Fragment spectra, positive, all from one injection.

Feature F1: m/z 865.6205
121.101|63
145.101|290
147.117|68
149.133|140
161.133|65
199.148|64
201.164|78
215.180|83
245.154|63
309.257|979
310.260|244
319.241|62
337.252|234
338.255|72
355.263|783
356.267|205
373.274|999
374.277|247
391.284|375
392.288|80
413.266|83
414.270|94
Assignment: Fragments with one fitting formula: 161.133 C12H17+, 149.133 C11H17+, 147.117 C11H15+, 145.101 C11H13+. Retention time: 4.7 min.

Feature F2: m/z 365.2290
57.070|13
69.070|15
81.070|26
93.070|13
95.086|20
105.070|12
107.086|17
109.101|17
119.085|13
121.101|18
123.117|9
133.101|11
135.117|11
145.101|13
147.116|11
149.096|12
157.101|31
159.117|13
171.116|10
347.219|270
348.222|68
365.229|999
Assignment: C19H34NaO5+; most likely C19H34O5 as [M+Na]+. No structure assigned. Retention time: 4.8 min.
Assigned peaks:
  365.229 = precursor
  347.219 = C19H32NaO4+ loss of H2O
  159.117 = C12H15+
  157.101 = C12H13+
  149.096 = C10H13O+
  147.116 = C11H15+
  145.101 = C11H13+
  135.117 = C10H15+
  119.085 = C9H11+
  109.101 = C8H13+
  107.086 = C8H11+
  105.070 = C8H9+
  95.086 = C7H11+
  93.070 = C7H9+
  81.070 = C6H9+
  69.070 = C5H9+
  57.070 = C4H9+

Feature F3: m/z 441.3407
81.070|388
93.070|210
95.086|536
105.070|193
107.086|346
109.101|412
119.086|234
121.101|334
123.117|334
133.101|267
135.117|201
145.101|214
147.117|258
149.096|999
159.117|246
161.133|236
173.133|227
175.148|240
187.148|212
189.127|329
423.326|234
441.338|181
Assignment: Fragments with one fitting formula: 173.133 C13H17+, 161.133 C12H17+, 159.117 C12H15+, 149.096 C10H13O+, 147.117 C11H15+, 145.101 C11H13+, 135.117 C10H15+, 123.117 C9H15+, 119.086 C9H11+, 109.101 C8H13+, 107.086 C8H11+, 105.070 C8H9+, 95.086 C7H11+, 93.070 C7H9+, 81.070 C6H9+. Ranked ion formulas (unconfirmed): C26H49O3S+ (score 0.18, explains 96%). Retention time: 4.8 min.

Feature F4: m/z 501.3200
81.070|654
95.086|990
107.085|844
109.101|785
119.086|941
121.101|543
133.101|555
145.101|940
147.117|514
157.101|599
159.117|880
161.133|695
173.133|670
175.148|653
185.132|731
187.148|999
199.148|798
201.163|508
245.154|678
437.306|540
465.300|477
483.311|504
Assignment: Losses from the precursor: H2O to 483.311, 2 H2O to 465.300, CH2O2 + H2O to 437.306. Fragments with one fitting formula: 173.133 C13H17+, 161.133 C12H17+, 159.117 C12H15+, 157.101 C12H13+, 147.117 C11H15+, 145.101 C11H13+, 119.086 C9H11+, 109.101 C8H13+, 107.085 C8H11+, 95.086 C7H11+, 81.070 C6H9+. Retention time: 4.6 min.

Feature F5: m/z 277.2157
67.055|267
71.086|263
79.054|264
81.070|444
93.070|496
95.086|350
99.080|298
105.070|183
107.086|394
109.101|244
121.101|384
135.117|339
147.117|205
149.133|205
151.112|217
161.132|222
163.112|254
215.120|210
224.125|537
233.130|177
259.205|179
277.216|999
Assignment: Composition C18H29O2+; not identified further. Retention time: 4.8 min.
Assigned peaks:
  277.216 = precursor
  259.205 = C18H27O+ loss of H2O
  163.112 = C11H15O+
  161.132 = C12H17+
  151.112 = C10H15O+
  149.133 = C11H17+
  147.117 = C11H15+
  135.117 = C10H15+
  109.101 = C8H13+
  107.086 = C8H11+
  105.070 = C8H9+
  99.080 = C6H11O+
  95.086 = C7H11+
  93.070 = C7H9+
  81.070 = C6H9+
  79.054 = C6H7+
  71.086 = C5H11+
  67.055 = C5H7+

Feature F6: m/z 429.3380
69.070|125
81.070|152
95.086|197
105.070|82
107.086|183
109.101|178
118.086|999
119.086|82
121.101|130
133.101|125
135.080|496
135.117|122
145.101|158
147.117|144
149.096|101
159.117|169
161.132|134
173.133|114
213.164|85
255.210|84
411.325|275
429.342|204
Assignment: Composition C28H45O3+; not identified further. Retention time: 4.8 min.
Assigned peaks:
  411.325 = C28H43O2+ loss of H2O
  255.210 = C19H27+
  213.164 = C16H21+
  173.133 = C13H17+
  161.132 = C12H17+
  159.117 = C12H15+
  149.096 = C10H13O+
  147.117 = C11H15+
  145.101 = C11H13+
  135.117 = C10H15+
  135.080 = C9H11O+
  119.086 = C9H11+
  109.101 = C8H13+
  107.086 = C8H11+
  105.070 = C8H9+
  95.086 = C7H11+
  81.070 = C6H9+
  69.070 = C5H9+

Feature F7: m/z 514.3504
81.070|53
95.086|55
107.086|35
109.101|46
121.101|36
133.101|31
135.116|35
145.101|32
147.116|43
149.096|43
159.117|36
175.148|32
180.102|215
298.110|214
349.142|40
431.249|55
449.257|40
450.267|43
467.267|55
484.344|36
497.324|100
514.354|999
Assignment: Tentative composition C31H48NO5+. This scan alone may not settle the call. Retention time: 4.5 min.
Assigned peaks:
  514.354 = precursor
  497.324 = C31H45O5+ loss of NH3
  484.344 = C30H46NO4+ loss of CH2O
  180.102 = C10H14NO2+
  175.148 = C13H19+
  159.117 = C12H15+
  149.096 = C10H13O+
  147.116 = C11H15+
  145.101 = C11H13+
  135.116 = C10H15+
  109.101 = C8H13+
  107.086 = C8H11+
  95.086 = C7H11+
  81.070 = C6H9+

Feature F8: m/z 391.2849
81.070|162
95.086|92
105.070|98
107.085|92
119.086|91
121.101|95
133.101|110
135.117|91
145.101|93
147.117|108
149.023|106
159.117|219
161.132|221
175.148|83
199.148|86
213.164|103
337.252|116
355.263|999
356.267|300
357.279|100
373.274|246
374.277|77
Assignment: Likely cholic acid, CC(CCC(=O)O)C1CCC2C3C(O)CC4CC(O)CCC4(C)C3CC(O)C12C or a close isomer (C24H40O5, [M+H-H2O]+). Class: Steroids and steroid derivatives. Retention time: 4.3 min.
Assigned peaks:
  373.274 = C24H37O3+ loss of H2O
  355.263 = C24H35O2+ loss of 2 H2O
  337.252 = C24H33O+ loss of 3 H2O
  213.164 = C16H21+
  199.148 = C15H19+
  175.148 = C13H19+
  161.132 = C12H17+
  159.117 = C12H15+
  149.023 = C8H5O3+
  147.117 = C11H15+
  145.101 = C11H13+
  135.117 = C10H15+
  119.086 = C9H11+
  107.085 = C8H11+
  105.070 = C8H9+
  95.086 = C7H11+
  81.070 = C6H9+
Ranked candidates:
  cholic acid, CC(CCC(=O)O)C1CCC2C3C(O)CC4CC(O)CCC4(C)C3CC(O)C12C as [M+H-H2O]+ 0.35
  CC(CCC(=O)O)C1CCC2C3CCC4CC(O)CCC4(C)C34OC4CC12C as [M+H]+ 0.04
  3beta-Hydroxy-11-oxo-5beta-cholan-24-oic Acid, CC(CCC(=O)O)C1CCC2C3CCC4CC(O)CCC4(C)C3C(=O)CC12C as [M+H]+ 0.04
  CC(CCC(=O)O)C1CCC2C3C(O)CC4CC(O)CCC4(C)C3C(O)CC12C as [M+H-H2O]+ 0.04
  3alpha,12alpha,15alpha-Trihydroxy-5beta-cholan-24-oic Acid, CC(CCC(=O)O)C1CC(O)C2C3CCC4CC(O)CCC4(C)C3CC(O)C12C as [M+H-H2O]+ 0.04
  other 0.49

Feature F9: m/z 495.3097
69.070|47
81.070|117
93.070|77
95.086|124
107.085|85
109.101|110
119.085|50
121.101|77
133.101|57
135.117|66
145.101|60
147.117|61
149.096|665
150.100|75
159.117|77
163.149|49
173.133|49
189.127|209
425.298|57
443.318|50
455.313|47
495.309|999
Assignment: C29H44NaO5+; most likely C29H44O5 as [M+Na]+. No structure assigned. Retention time: 4.5 min.
Assigned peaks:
  495.309 = precursor
  443.318 = C28H43O4+ loss of CHNaO
  189.127 = C13H17O+
  173.133 = C13H17+
  163.149 = C12H19+
  159.117 = C12H15+
  149.096 = C10H13O+
  147.117 = C11H15+
  145.101 = C11H13+
  135.117 = C10H15+
  119.085 = C9H11+
  109.101 = C8H13+
  107.085 = C8H11+
  95.086 = C7H11+
  93.070 = C7H9+
  81.070 = C6H9+
  69.070 = C5H9+

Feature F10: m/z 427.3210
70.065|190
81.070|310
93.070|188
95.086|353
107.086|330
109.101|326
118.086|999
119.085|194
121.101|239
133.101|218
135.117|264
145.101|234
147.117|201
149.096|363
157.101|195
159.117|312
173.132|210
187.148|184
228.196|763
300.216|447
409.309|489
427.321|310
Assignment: Losses from the precursor: H2O to 409.309. Fragments with one fitting formula: 173.132 C13H17+, 159.117 C12H15+, 157.101 C12H13+, 149.096 C10H13O+, 147.117 C11H15+, 145.101 C11H13+, 135.117 C10H15+, 119.085 C9H11+, 118.086 C5H12NO2+, 109.101 C8H13+, 107.086 C8H11+, 95.086 C7H11+, 93.070 C7H9+, 81.070 C6H9+, 70.065 C4H8N+. Retention time: 4.6 min.

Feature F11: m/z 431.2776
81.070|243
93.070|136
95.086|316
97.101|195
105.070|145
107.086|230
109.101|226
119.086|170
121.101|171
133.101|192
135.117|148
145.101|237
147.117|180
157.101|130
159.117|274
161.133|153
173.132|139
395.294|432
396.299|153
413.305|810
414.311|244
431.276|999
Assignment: C24H40NaO5+; most likely C24H40O5 as [M+Na]+. No structure assigned. Class: Steroids and steroid derivatives. Retention time: 4.3 min.
Assigned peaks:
  431.276 = precursor
  173.132 = C13H17+
  161.133 = C12H17+
  159.117 = C12H15+
  157.101 = C12H13+
  147.117 = C11H15+
  145.101 = C11H13+
  135.117 = C10H15+
  119.086 = C9H11+
  109.101 = C8H13+
  107.086 = C8H11+
  105.070 = C8H9+
  97.101 = C7H13+
  95.086 = C7H11+
  93.070 = C7H9+
  81.070 = C6H9+
Ranked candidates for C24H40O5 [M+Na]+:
  cholic acid, CC(CCC(=O)O)C1CCC2C3C(O)CC4CC(O)CCC4(C)C3CC(O)C12C 0.22
  CC(C(=O)OCCO)C1CCC2C3C(O)CC4CC(O)CCC4(C)C3CCC12C 0.05
  3alpha,11beta,12beta-Trihydroxy-5beta-cholan-24-oic Acid, CC(CCC(=O)O)C1CCC2C3CCC4CC(O)CCC4(C)C3C(O)C(O)C12C 0.04
  6a,12a-Dihydroxylithocholic acid, CC(CCC(=O)O)C1CCC2C3CC(O)C4CC(O)CCC4(C)C3CC(O)C12C 0.04
  1,3,12-Trihydroxycholan-24-oic acid, CC(CCC(=O)O)C1CCC2C3CCC4CC(O)CC(O)C4(C)C3CC(O)C12C 0.03
  other 0.62

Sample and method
Sample origin: Mus musculus
Acquired on: Q Exactive
Study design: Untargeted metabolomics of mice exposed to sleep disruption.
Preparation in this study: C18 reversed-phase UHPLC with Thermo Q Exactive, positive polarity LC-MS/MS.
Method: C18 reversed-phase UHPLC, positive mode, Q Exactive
Treatment: sleep disruption (group not specified)
Strain: C57BL/6N
Dataset: ONR MouseStudy
Tags: Sleep disruption
